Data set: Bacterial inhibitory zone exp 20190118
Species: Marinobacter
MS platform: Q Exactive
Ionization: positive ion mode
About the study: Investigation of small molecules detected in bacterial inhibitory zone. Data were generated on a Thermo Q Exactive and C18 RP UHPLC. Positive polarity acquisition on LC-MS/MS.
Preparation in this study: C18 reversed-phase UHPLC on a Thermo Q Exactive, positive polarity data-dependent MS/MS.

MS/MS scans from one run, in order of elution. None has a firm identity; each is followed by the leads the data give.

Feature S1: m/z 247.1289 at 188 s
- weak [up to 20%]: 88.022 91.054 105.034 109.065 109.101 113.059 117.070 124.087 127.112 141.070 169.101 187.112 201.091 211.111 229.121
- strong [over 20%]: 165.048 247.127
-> Low-mass fragments fit 117.070 C9H9+, 109.101 C8H13+, 91.054 C7H7+.

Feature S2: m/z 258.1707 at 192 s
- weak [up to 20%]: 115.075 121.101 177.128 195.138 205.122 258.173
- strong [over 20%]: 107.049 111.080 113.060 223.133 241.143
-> Ion C13H24NO4+, likely [M+NH4]+ of C13H20O4; structure open. Confidence 0.82.
Assigned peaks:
107.049 C7H7O+
111.080 C7H11O+
113.060 C6H9O2+
115.075 C6H11O2+
121.101 C9H13+
177.128 C12H17O+
195.138 C12H19O2+
205.122 C13H17O2+
223.133 C13H19O3+
241.143 C13H21O4+

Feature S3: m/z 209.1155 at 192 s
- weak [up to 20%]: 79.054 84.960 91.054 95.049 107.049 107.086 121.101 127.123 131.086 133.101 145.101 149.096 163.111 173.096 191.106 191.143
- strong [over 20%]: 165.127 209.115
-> The ion is C12H17O3+. This scan alone may not settle the call. Confidence 0.97.
Assigned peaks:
79.054 C6H7+
91.054 C7H7+
95.049 C6H7O+
107.049 C7H7O+
107.086 C8H11+
121.101 C9H13+
131.086 C10H11+
133.101 C10H13+
145.101 C11H13+
149.096 C10H13O+
163.111 C11H15O+
165.127 C11H17O+
173.096 C12H13O+
191.106 C12H15O2+
209.115 C12H17O3+ (precursor)

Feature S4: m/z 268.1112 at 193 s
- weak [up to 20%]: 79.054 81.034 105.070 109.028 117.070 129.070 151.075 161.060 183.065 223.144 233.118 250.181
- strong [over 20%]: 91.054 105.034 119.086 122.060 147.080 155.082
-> Tentative formulas, best first: C12H18N3O2S+ (score 0.20, explains 88%). Low-mass fragments fit 129.070 C10H9+, 119.086 C9H11+, 117.070 C9H9+, 91.054 C7H7+, 79.054 C6H7+. Possible markers: 91.054 (benzyl or tropylium).

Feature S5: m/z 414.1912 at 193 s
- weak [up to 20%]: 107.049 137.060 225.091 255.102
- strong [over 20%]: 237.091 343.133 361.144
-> [M+NH4]+ of C23H24O6; a weak lead is OCc1cc(CO)c(O)c(Cc2cc(Cc3cccc(CO)c3O)ccc2O)c1 or something close to it. Class: Benzene and substituted derivatives. Confidence 0.51.
Assigned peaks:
107.049 C7H7O+
137.060 C8H9O2+
225.091 C15H13O2+
237.091 C16H13O2+
255.102 C16H15O3+
343.133 C23H19O3+
361.144 C23H21O4+

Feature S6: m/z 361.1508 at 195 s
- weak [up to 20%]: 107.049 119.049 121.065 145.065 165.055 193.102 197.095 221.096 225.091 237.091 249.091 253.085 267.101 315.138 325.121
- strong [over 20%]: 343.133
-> Likely calcium adduct ion: CaC15H29O7+. Confidence 0.54.

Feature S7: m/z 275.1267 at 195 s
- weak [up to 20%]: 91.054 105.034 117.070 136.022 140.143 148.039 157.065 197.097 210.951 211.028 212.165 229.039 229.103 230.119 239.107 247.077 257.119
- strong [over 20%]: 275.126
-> The ion is C14H20NaO4+. Another ion of the same compound would help confirm this.

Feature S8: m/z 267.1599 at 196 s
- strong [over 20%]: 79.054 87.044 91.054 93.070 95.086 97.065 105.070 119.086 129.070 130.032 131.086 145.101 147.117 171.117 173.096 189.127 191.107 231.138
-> Ion formula probably C15H23O4+. Confidence 0.80.
Assigned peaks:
79.054 C6H7+
87.044 C4H7O2+
91.054 C7H7+
93.070 C7H9+
95.086 C7H11+
97.065 C6H9O+
105.070 C8H9+
119.086 C9H11+
129.070 C10H9+
131.086 C10H11+
145.101 C11H13+
147.117 C11H15+
171.117 C13H15+
173.096 C12H13O+
189.127 C13H17O+
191.107 C12H15O2+
231.138 C15H19O2+
